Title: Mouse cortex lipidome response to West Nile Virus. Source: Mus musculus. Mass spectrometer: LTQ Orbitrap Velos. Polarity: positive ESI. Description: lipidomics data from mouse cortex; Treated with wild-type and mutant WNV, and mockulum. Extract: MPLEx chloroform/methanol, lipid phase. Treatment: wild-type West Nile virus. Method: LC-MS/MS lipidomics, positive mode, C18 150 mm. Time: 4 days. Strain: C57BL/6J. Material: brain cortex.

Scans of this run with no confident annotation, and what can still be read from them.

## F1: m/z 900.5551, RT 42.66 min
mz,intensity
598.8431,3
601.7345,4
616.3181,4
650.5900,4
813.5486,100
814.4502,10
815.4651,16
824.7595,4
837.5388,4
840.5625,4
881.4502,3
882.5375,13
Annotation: Ion formula probably C47H83NO13P+. This ion alone may not settle the call.

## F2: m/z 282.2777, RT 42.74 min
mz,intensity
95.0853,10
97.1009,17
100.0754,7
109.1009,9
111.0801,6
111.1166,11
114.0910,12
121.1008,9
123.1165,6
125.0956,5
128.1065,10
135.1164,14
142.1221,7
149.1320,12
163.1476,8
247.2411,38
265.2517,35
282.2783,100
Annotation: A weak lead: FA 18:1 amide, C18H35NO, [M+H]+.
Fragment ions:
- m/z 282.2783 C18H36NO+ precursor
- m/z 265.2517 C18H33O+
- m/z 247.2411 C18H31+
- m/z 149.1320 C11H17+
- m/z 142.1221 C8H16NO+
- m/z 135.1164 C10H15+
- m/z 128.1065 C7H14NO+
- m/z 125.0956 C8H13O+
- m/z 123.1165 C9H15+
- m/z 121.1008 C9H13+
- m/z 114.0910 C6H12NO+
- m/z 111.1166 C8H15+
- m/z 111.0801 C7H11O+
- m/z 109.1009 C8H13+
- m/z 100.0754 C5H10NO+
- m/z 97.1009 C7H13+
- m/z 95.0853 C7H11+

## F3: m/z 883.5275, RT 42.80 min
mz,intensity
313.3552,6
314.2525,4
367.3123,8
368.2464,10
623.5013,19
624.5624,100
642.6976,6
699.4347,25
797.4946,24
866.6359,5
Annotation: A weak lead: PI 38:6, C47H79O13P, [M+H]+.
Fragment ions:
- m/z 797.4946 C43H74O11P+
- m/z 624.5624 C46H72+•
- m/z 368.2464 C21H37O3P+•

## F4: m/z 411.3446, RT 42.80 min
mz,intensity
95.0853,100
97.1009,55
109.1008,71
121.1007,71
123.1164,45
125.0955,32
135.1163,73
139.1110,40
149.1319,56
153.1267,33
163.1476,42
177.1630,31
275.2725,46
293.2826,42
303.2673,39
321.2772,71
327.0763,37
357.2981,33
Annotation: Ion formula probably C25H47O4+.
Fragment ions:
- m/z 357.2981 C21H41O4+
- m/z 321.2772 C21H37O2+
- m/z 293.2826 C20H37O+
- m/z 275.2725 C20H35+
- m/z 177.1630 C13H21+
- m/z 163.1476 C12H19+
- m/z 153.1267 C10H17O+
- m/z 149.1319 C11H17+
- m/z 139.1110 C9H15O+
- m/z 135.1163 C10H15+
- m/z 125.0955 C8H13O+
- m/z 123.1164 C9H15+
- m/z 121.1007 C9H13+
- m/z 109.1008 C8H13+
- m/z 97.1009 C7H13+
- m/z 95.0853 C7H11+

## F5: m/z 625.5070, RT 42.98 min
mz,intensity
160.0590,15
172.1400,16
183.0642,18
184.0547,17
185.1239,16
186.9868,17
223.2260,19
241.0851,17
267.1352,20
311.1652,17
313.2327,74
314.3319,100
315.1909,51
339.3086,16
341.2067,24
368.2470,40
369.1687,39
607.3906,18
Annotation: Ion formula probably C41H67O4+. What was isolated is the M+2 isotope of that ion.

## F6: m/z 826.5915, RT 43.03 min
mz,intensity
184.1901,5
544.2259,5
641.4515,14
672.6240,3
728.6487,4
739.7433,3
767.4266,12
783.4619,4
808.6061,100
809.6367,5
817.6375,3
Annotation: Composition C46H85NO9P+; not identified further. A better scan would help confirm this. Some main peaks are unassigned, so the spectrum may be mixed.

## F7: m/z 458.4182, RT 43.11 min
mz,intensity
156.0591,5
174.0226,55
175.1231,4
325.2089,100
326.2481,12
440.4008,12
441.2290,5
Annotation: Composition C27H56NO4+; not identified further. A better scan would help confirm this. Some main peaks are unassigned, so the spectrum may be mixed.

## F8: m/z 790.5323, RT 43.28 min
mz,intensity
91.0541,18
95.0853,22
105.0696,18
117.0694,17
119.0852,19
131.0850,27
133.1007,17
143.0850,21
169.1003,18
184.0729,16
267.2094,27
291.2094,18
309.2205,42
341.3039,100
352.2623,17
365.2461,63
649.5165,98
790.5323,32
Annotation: Ion formula probably C45H77NO8P+.
Fragment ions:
- m/z 790.5323 C45H77NO8P+ precursor
- m/z 649.5165 C43H69O4+
- m/z 365.2461 C25H33O2+
- m/z 352.2623 C24H34NO+
- m/z 341.3039 C21H41O3+
- m/z 309.2205 C22H29O+
- m/z 291.2094 C22H27+
- m/z 267.2094 C20H27+
- m/z 184.0729 C5H15NO4P+
- m/z 169.1003 C13H13+
- m/z 143.0850 C11H11+
- m/z 133.1007 C10H13+
- m/z 131.0850 C10H11+
- m/z 119.0852 C9H11+
- m/z 117.0694 C9H9+
- m/z 105.0696 C8H9+
- m/z 95.0853 C7H11+
- m/z 91.0541 C7H7+
